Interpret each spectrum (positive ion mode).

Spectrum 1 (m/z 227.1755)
Dominant [over 60%]: 100.112 [C6H14N+]
Major [25 to 60%]: 209.167,227.176 [C12H23N2O2+ precursor]
Minor [5 to 25%]: 95.086 [C7H11+],107.086 [C8H11+],121.101 [C9H13+],163.148
Trace [up to 5%]: 81.070,83.086 [C6H11+],109.101 [C8H13+],123.080,123.117,149.096 [C10H13O+ (C2H10N2O lost)],153.091,163.112,167.107 [C10H15O2+ (C2H8N2 lost)],181.122 [C11H17O2+ (CH6N2 lost)],209.118
Ion formula C12H23N2O2+; adduct and structure open. A better scan would help confirm this. Retention 369 s.

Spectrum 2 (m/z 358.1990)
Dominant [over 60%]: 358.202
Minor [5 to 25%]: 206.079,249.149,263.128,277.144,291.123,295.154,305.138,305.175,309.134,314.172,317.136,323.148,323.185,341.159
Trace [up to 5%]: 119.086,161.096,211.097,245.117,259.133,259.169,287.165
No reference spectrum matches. No confident formula. Small ions: 119.086 C9H11+. Retention 410 s.

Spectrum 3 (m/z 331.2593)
Dominant [over 60%]: 198.185 [C12H24NO+]
Minor [5 to 25%]: 331.258 [C17H35N2O4+ precursor]
Trace [up to 5%]: 124.938,273.147,285.149,313.180
C17H35N2O4+; most likely C17H34N2O4 as [M+H]+. No structure assigned. Retention 454 s.
Chance of each structure for C17H34N2O4 [M+H]+: CCCCCCCCCC(=O)NCCN(CCO)CCC(=O)O: 0.27; not listed: 0.73

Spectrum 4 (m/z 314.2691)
Dominant [over 60%]: 172.133 [C9H18NO2+]
Major [25 to 60%]: 154.123 [C9H16NO+],297.089
Minor [5 to 25%]: 109.101 [C8H13+],142.159 [C9H20N+],314.272 [C18H36NO3+ precursor]
Trace [up to 5%]: 119.086,137.096,197.096,219.175,279.159
C18H36NO3+; most likely C18H35NO3 as [M+H]+. No structure assigned. Retention 473 s.

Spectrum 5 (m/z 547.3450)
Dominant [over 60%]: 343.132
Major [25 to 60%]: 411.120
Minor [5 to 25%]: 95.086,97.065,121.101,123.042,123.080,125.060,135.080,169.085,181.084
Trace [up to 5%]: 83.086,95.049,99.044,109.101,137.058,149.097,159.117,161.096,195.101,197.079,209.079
Ion formula C26H52NaO10+; adduct and structure open. This ion alone may not settle the call. Some main peaks are unassigned, so the spectrum may be mixed. Retention 605 s.

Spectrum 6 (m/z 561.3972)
Dominant [over 60%]: 561.397 [C28H58NaO9+ precursor]
Minor [5 to 25%]: 123.042,123.080,137.057,197.078,209.079,357.146,425.135
Trace [up to 5%]: 83.085 [C6H11+],85.018,89.060 [C4H9O2+],99.044 [C5H7O2+],107.085 [C8H11+],109.101 [C8H13+],113.060 [C6H9O2+],115.075 [C6H11O2+],137.096 [C9H13O+],193.084,223.094,237.110,389.308
Best ion formula, uncertain: C28H58NaO9+. This ion alone may not settle the call. Retention 653 s.

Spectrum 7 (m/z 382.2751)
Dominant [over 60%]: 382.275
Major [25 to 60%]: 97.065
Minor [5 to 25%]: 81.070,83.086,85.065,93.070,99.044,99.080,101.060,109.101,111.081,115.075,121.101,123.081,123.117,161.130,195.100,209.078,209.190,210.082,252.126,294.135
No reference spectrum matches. No confident formula. Small ions: 123.117 C9H15+, 121.101 C9H13+, 111.081 C7H11O+, 109.101 C8H13+, 101.060 C5H9O2+, 99.080 C6H11O+, 99.044 C5H7O2+, 97.065 C6H9O+, 93.070 C7H9+, 85.065 C5H9O+, 83.086 C6H11+, 81.070 C6H9+. Retention 664 s.

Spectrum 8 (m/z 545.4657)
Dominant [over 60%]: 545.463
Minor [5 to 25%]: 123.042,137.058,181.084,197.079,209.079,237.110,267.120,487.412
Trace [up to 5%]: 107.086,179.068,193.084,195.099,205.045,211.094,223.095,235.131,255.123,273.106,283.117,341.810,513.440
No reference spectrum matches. No confident formula. Losses from the precursor: CH4O to 513.440. Small ions: 107.086 C8H11+. Retention 721 s.

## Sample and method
Source given for the study: environmental samples
Acquired on: Q Exactive
Preparation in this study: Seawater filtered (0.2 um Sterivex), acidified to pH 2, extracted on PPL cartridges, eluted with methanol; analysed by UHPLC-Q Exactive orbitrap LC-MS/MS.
Sample metadata: material: seawater dissolved organic matter extract; extract: PPL solid-phase extraction, methanol eluate; setting: dark incubation experiment
Data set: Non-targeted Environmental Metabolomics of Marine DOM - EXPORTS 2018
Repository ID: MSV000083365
